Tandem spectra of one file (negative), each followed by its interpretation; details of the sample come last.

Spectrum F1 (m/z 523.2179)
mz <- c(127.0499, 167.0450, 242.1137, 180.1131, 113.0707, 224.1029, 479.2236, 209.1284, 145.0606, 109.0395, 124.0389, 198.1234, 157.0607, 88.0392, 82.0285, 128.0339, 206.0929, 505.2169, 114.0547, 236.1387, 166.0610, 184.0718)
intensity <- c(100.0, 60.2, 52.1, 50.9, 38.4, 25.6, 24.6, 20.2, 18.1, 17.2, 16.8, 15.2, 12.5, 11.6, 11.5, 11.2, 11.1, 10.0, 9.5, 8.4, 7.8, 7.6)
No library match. No confident formula. Low-mass fragments fit 128.0339 C5H6NO3-, 113.0707 C5H9N2O-, 109.0395 C5H5N2O-, 88.0392 C3H6NO2-. The spectrum may be mixed. Retention time: 3.4 min. CE 40.

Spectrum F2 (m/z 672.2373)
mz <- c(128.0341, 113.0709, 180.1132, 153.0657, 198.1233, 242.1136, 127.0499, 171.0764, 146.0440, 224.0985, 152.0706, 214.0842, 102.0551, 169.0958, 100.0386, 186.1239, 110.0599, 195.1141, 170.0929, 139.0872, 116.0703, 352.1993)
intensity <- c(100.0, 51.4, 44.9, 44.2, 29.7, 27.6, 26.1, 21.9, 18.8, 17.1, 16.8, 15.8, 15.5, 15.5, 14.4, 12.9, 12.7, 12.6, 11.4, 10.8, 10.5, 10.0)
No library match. No confident formula. Low-mass fragments fit 128.0341 C5H6NO3-, 116.0703 C5H10NO2-, 113.0709 C5H9N2O-, 102.0551 C4H8NO2-. The spectrum may be mixed. Retention time: 3.4 min. CE 40.

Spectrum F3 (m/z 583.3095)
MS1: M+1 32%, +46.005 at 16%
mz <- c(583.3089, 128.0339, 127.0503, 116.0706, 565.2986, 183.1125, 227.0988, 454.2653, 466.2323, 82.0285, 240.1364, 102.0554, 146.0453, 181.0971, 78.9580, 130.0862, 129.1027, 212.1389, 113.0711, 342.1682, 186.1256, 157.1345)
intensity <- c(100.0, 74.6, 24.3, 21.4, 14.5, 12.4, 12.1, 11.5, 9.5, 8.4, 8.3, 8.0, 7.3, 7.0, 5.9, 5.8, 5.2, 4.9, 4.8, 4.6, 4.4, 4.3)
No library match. Formula candidates: C26H43N6O9-, score 0.37. Losses from the precursor: C5H7NO3 to 454.2653. Low-mass fragments fit 157.1345 C8H17N2O-, 128.0339 C5H6NO3-, 116.0706 C5H10NO2-, 113.0711 C5H9N2O-, 102.0554 C4H8NO2-. Retention time: 3.4 min. CE 40.

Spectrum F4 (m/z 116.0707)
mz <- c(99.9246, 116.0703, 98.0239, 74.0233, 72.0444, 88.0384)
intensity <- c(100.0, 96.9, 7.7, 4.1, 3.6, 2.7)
Composition C5H10NO2-; not identified further. Possibly formed in the source. The spectrum may be mixed. Retention time: 3.4 min. CE 40.

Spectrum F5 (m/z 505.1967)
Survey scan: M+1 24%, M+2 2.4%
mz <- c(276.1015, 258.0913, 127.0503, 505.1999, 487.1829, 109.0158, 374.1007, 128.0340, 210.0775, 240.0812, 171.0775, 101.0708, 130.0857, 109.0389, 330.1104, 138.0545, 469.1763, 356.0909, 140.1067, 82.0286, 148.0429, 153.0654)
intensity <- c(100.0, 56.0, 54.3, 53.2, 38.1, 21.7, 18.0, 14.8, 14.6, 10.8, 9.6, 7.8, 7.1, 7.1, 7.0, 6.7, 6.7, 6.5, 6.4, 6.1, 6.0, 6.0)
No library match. Formula candidates: C28H29N2O7-, score 0.36. Losses from the precursor: H2O to 487.1829. Low-mass fragments fit 128.0340 C5H6NO3-, 101.0708 C4H9N2O-. Retention time: 3.4 min. CE 40.

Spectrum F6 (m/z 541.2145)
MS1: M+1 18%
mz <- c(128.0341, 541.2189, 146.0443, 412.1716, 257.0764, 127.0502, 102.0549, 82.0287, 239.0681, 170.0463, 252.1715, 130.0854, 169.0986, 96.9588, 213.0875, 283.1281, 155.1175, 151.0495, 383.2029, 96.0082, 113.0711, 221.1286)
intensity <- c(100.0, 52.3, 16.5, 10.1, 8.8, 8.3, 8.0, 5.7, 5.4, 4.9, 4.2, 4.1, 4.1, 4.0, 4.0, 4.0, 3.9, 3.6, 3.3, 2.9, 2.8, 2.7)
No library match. Formula candidates: C23H33N4O11-, score 0.09. Losses from the precursor: C5H7NO3 to 412.1716. Low-mass fragments fit 128.0341 C5H6NO3-, 102.0549 C4H8NO2-. Retention time: 3.4 min. CE 40.

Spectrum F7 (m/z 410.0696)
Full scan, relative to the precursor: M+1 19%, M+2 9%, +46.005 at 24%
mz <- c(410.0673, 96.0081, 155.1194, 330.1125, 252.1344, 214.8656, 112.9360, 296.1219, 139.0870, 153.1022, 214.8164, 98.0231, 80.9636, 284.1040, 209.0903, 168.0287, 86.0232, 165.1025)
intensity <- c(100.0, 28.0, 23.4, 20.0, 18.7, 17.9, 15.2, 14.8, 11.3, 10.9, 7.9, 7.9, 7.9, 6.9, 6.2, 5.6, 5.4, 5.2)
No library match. No confident formula. Losses from the precursor: SO3 to 330.1125. Low-mass fragments fit 96.0081 C4H2NO2-, 86.0232 C3H4NO2-. Retention time: 3.4 min. CE 40.

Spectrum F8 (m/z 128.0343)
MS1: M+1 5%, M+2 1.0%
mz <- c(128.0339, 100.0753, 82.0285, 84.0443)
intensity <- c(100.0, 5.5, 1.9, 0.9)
Composition C5H6NO3-; not identified further. Possibly formed in the source. Retention time: 3.4 min. CE 40.

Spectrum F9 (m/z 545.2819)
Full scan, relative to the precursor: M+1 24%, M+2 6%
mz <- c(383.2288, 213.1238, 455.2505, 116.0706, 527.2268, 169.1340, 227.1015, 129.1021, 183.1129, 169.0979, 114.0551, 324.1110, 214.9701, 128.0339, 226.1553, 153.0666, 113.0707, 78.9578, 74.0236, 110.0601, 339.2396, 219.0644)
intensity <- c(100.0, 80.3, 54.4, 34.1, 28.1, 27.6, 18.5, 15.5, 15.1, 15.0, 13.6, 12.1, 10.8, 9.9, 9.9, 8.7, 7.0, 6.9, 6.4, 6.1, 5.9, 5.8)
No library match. Formula candidates: C24H41N4O10-, score 0.12. Losses from the precursor: C6H10O5 to 383.2288. Low-mass fragments fit 169.1340 C9H17N2O-, 128.0339 C5H6NO3-, 116.0706 C5H10NO2-, 114.0551 C5H8NO2-, 74.0236 C2H4NO2-. Retention time: 3.4 min. CE 40.

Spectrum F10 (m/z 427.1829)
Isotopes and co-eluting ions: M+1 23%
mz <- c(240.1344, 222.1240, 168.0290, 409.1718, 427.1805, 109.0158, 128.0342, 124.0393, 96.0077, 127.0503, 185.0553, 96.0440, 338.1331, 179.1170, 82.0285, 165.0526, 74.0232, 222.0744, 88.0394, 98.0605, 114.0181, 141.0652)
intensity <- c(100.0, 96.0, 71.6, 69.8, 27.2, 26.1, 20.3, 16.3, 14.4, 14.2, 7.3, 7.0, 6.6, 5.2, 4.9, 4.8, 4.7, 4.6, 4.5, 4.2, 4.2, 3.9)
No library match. Formula candidates: C18H27N4O8-, score 0.50. Losses from the precursor: H2O to 409.1718. Low-mass fragments fit 128.0342 C5H6NO3-. Retention time: 3.4 min. CE 40.

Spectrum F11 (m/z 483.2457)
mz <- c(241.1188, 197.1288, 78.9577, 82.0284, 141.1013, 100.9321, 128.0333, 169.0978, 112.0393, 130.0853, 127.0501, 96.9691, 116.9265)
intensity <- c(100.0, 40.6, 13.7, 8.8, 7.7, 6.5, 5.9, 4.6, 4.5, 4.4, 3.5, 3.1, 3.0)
Best ion formula, uncertain: C22H35N4O8-. Estimated probability 0.60. Retention time: 3.4 min. CE 40.
Annotated peaks: 82.0284 C4H4NO-; 112.0393 C5H6NO2-; 128.0333 C5H6NO3-; 130.0853 C6H12NO2-; 141.1013 C7H13N2O-; 169.0978 C8H13N2O2-; 197.1288 C10H17N2O2-; 241.1188 C11H17N2O4-

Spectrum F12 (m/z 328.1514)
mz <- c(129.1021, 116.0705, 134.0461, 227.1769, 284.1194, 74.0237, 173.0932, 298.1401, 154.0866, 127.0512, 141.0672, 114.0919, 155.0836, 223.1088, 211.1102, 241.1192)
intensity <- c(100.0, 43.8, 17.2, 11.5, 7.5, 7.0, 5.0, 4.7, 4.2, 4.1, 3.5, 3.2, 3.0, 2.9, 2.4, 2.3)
Best ion formula, uncertain: C14H22N3O6-. This ion alone may not settle the call. Estimated probability 0.69. The spectrum may be mixed. Retention time: 3.4 min. CE 40.
Annotated peaks: 74.0237 C2H4NO2-; 116.0705 C5H10NO2-; 127.0512 C5H7N2O2-; 129.1021 C6H13N2O-; 134.0461 C4H8NO4-; 154.0866 C8H12NO2-; 298.1401 C13H20N3O5-

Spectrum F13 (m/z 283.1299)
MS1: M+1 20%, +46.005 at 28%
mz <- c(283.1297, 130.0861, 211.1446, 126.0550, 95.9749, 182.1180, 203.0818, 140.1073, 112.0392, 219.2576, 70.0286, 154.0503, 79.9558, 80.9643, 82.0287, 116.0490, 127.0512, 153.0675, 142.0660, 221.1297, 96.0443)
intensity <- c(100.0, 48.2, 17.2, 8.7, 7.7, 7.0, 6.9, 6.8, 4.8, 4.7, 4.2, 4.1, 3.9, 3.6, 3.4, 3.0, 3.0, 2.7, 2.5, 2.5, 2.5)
Best ion formula, uncertain: C13H19N2O5-. Estimated probability 0.51. Retention time: 3.4 min. CE 40.
Annotated peaks: 70.0286 C3H4NO-; 82.0287 C4H4NO-; 96.0443 C5H6NO-; 112.0392 C5H6NO2-; 116.0490 C8H6N-; 126.0550 C6H8NO2-; 127.0512 C5H7N2O2-; 130.0861 C6H12NO2-; 140.1073 C8H14NO-; 142.0660 C10H8N-; 154.0503 C7H8NO3-; 182.1180 C10H16NO2-; 203.0818 C11H11N2O2-; 211.1446 C11H19N2O2-; 283.1297 precursor

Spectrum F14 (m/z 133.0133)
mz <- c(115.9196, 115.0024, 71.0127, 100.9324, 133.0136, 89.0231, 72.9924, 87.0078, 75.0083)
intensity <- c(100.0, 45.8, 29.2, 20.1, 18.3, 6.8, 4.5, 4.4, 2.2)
Composition C4H5O5-; not identified further. Much of the strong signal is not assigned to this ion. The spectrum may be mixed. Retention time: 3.4 min. CE 40.

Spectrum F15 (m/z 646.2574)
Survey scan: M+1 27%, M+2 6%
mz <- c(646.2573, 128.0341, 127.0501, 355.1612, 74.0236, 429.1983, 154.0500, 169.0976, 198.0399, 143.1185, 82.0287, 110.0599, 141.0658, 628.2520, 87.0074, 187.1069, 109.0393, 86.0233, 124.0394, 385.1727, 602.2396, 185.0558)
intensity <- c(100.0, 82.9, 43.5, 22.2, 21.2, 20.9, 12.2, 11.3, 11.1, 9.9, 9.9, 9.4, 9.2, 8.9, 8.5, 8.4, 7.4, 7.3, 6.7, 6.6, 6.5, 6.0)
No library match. No confident formula. Low-mass fragments fit 143.1185 C7H15N2O-, 128.0341 C5H6NO3-, 87.0074 C3H3O3-, 86.0233 C3H4NO2-, 74.0236 C2H4NO2-. Possible markers: 74.0236 (glycinate). Retention time: 3.4 min. CE 40.

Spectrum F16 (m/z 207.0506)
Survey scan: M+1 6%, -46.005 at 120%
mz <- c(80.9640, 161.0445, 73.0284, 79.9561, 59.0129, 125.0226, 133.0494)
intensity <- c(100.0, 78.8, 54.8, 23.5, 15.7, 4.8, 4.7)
Composition C7H11O7-; not identified further. Estimated probability 0.99. Retention time: 3.4 min. CE 40.
Annotated peaks: 59.0129 C2H3O2-; 73.0284 C3H5O2-; 125.0226 C6H5O3-; 133.0494 C5H9O4-; 161.0445 C6H9O5-

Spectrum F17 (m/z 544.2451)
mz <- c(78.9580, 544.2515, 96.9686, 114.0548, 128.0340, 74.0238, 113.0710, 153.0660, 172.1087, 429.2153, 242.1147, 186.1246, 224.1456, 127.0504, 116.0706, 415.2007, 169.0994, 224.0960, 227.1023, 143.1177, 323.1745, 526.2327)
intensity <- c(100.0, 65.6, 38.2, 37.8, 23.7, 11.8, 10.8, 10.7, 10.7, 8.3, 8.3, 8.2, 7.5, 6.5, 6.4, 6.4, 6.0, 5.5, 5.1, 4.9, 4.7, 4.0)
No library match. No confident formula. Low-mass fragments fit 128.0340 C5H6NO3-, 116.0706 C5H10NO2-, 114.0548 C5H8NO2-, 113.0710 C5H9N2O-, 74.0238 C2H4NO2-. The spectrum may be mixed. Retention time: 3.4 min. CE 40.

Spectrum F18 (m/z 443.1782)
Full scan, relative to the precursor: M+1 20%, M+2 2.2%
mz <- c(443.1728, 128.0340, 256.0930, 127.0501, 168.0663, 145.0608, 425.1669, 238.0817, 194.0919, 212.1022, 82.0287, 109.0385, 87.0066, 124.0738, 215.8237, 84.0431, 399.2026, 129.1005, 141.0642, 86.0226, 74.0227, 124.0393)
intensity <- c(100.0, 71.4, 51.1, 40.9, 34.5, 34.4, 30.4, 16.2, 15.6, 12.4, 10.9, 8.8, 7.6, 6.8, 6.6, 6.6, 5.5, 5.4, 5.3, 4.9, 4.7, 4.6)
Likely magnesium adduct ion: MgC16H34NO9Cl-. Estimated probability 0.53. Retention time: 3.4 min. CE 40.

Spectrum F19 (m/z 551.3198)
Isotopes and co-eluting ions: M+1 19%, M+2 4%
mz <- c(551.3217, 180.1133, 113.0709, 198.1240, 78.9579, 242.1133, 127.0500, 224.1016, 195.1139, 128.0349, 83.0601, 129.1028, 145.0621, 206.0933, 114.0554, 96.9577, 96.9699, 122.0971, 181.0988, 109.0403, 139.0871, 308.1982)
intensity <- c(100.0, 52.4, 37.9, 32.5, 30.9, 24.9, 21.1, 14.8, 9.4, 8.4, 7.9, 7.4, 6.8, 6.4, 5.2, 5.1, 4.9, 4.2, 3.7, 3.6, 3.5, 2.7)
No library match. No confident formula. Low-mass fragments fit 122.0971 C8H12N-, 114.0554 C5H8NO2-, 113.0709 C5H9N2O-. Retention time: 3.4 min. CE 40.

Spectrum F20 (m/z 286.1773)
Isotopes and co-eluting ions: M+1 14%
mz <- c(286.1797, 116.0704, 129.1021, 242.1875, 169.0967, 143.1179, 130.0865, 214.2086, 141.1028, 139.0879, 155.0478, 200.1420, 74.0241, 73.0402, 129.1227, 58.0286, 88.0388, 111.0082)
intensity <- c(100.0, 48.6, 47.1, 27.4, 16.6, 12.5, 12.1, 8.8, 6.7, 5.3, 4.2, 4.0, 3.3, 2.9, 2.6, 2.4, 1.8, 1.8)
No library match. No confident formula. Losses from the precursor: CO2 to 242.1875. Low-mass fragments fit 116.0704 C5H10NO2-, 74.0241 C2H4NO2-, 73.0402 C2H5N2O-. Retention time: 3.4 min. CE 40.

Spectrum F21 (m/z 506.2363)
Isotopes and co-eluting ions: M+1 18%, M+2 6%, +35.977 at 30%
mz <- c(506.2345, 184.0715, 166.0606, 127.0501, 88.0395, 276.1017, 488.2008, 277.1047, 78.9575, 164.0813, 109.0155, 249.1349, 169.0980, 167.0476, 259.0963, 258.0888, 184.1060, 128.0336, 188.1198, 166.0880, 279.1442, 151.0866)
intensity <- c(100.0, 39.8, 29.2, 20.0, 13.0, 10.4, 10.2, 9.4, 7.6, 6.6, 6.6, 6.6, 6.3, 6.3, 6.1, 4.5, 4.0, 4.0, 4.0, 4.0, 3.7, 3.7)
Likely formula C22H33N7O7 ([M-H]-, ion C22H32N7O7-). Estimated probability 0.76. Retention time: 3.4 min. CE 40.
Annotated peaks: 88.0395 C3H6NO2-; 127.0501 C5H7N2O2-; 128.0336 C5H6NO3-; 151.0866 C8H11N2O-; 164.0813 C8H10N3O-; 166.0606 C7H8N3O2-; 169.0980 C8H13N2O2-; 184.0715 C7H10N3O3-; 506.2345 precursor

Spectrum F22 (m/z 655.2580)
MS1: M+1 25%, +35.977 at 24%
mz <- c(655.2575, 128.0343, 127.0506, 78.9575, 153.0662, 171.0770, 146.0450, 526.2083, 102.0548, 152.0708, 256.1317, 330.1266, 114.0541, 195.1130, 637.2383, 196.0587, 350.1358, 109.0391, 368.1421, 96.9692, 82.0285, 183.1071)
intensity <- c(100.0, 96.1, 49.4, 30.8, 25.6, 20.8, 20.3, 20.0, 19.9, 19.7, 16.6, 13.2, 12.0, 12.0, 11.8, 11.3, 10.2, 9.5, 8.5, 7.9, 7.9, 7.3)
Likely formula C27H40N6O13 ([M-H]-, ion C27H39N6O13-). Estimated probability 0.81. Retention time: 3.4 min. CE 40.
Candidates for C27H40N6O13 [M-H]-, with the chance of each: 0.11 CC(C)C(NC(=O)C(CC(=O)O)NC(=O)C1CCC(=O)N1)C(=O)N1CCCC1C(=O)NC(CO)C(=O)NC(CCC(=O)O)C(=O)O (in silico); 0.89 not listed
Annotated peaks: 82.0285 C4H4NO-; 102.0548 C4H8NO2-; 109.0391 C5H5N2O-; 114.0541 C5H8NO2-; 127.0506 C5H7N2O2-; 128.0343 C5H6NO3-; 152.0708 C8H10NO2-; 153.0662 C7H9N2O2-; 171.0770 C7H11N2O3-; 183.1071 C4H15N4O4-; 195.1130 C10H15N2O2-; 256.1317 C16H18NO2-; 637.2383 C27H37N6O12-; 655.2575 precursor
